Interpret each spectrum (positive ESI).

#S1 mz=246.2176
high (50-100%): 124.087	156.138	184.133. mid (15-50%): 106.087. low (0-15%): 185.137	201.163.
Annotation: Small ions: 156.138 C9H18NO+, 106.087 C4H12NO2+. Tentative formulas, best first: C12H28N3O2+ (score 0.14, explains 45%). Eluted at 2.0 min.

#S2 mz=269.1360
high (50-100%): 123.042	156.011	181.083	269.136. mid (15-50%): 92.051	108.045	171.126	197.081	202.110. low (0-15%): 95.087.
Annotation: Best ion formula, uncertain: C12H22NaO5+. This ion alone may not settle the call. Eluted at 2.1 min.

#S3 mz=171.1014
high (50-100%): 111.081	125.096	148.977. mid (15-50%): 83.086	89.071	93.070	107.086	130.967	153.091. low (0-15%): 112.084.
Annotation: Likely formula C9H14O3 ([M+H]+, ion C9H15O3+). A better scan would help confirm this. Eluted at 2.1 min.
Assigned peaks: 83.086 C6H11+ loss of C3H4O3; 93.070 C7H9+ loss of C2H6O3; 107.086 C8H11+ loss of CH2O2 + H2O; 111.081 C7H11O+ loss of C2H4O2; 125.096 C8H13O+ loss of CH2O2; 153.091 C9H13O2+ loss of H2O

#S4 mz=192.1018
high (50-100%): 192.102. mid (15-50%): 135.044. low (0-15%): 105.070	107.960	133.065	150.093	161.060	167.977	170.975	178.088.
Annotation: The ion is C11H14NO2+. A better scan would help confirm this. Eluted at 2.0 min.
Assigned peaks: 105.070 C8H9+ loss of C3H5NO2; 133.065 C9H9O+ loss of C2H5NO; 135.044 C8H7O2+ loss of C3H7N; 161.060 C10H9O2+ loss of CH5N; 192.102 C11H14NO2+ precursor

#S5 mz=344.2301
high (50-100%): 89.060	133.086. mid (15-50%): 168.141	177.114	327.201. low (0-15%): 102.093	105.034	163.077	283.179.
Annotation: Best ion formula, uncertain: C18H31N3NaO2+. This ion alone may not settle the call. Eluted at 1.8 min.
Assigned peaks: 102.093 C5H12NO+; 105.034 C7H5O+; 163.077 C10H11O2+; 283.179 C16H24N2NaO+ loss of C2H7NO

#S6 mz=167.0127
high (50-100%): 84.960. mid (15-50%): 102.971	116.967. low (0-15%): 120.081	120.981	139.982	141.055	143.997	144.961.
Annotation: Reads as inorganic or metal-containing ion. Eluted at 0.6 min.

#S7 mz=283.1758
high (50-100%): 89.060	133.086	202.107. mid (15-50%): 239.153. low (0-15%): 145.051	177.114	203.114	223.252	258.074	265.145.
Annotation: The ion is C12H27O7+. A better scan would help confirm this. Eluted at 1.5 min.

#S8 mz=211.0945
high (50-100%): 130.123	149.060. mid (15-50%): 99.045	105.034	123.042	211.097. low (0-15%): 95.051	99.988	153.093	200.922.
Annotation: Best ion formula, uncertain: C9H16NaO4+. This spectrum alone may not be enough to confirm it. Eluted at 1.9 min.

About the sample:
Listed for the study as a whole: Homo sapiens, environmental samples
Mass spectrometer: Orbitrap (Q-Exactive)
Study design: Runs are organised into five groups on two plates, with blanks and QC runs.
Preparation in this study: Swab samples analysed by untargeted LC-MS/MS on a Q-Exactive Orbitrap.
This injection: material: swab
Accession: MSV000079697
